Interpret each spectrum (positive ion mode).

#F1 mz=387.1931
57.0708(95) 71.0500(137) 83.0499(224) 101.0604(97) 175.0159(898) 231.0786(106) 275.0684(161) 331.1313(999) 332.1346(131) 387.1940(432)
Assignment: Ion formula probably C21H27N2O5+. Confidence 0.75. Retention time: 127 s.
Fragment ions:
  57.0708: C4H9+
  71.0500: C4H7O+
  83.0499: C5H7O+
  101.0604: C5H9O2+
  231.0786: C12H11N2O3+ loss of C9H16O2
  275.0684: C13H11N2O5+ loss of C8H16
  331.1313: C17H19N2O5+ loss of C4H8
  387.1940: C21H27N2O5+ (precursor)

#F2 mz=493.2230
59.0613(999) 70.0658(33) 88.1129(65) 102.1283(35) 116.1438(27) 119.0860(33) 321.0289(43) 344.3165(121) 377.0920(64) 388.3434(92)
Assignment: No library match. Formula: undetermined. Small ions: 88.1129 C5H14N+, 59.0613 C2H7N2+. Retention time: 126 s.

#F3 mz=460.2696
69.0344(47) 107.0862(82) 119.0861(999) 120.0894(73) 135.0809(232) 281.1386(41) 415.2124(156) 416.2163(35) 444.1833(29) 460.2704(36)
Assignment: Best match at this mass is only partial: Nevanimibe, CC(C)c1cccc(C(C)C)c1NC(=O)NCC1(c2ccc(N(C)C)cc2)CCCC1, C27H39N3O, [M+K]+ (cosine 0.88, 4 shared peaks). Formula: undetermined. Precursor loses C2H7N to 415.2124. Small ions: 119.0861 C9H11+, 107.0862 C8H11+. Retention time: 127 s.

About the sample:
Species: Homo sapiens
MS platform: Q-Exactive
Preparation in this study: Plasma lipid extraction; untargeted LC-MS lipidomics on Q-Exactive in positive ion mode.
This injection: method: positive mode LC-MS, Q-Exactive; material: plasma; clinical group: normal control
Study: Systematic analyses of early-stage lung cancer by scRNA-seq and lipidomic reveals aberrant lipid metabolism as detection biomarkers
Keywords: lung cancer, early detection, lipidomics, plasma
